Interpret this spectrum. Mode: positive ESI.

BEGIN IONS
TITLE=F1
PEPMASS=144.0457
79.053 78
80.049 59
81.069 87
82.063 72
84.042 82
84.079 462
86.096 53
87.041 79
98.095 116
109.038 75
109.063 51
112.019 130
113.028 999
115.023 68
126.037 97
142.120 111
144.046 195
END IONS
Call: Precursor loses CH4O to 112.019. Small ions: 84.079 C5H10N+, 81.069 C6H9+, 80.049 C5H6N+. Possible markers: 84.079 (lysine or pipecolate immonium). It comes off at 14 s.

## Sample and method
Source: Homo sapiens
Instrument: maXis
Study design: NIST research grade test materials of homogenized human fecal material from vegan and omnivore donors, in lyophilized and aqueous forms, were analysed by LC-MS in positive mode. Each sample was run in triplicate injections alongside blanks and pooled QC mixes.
Method: positive polarity, maXis Q-TOF
Material: homogenized human fecal material
Title: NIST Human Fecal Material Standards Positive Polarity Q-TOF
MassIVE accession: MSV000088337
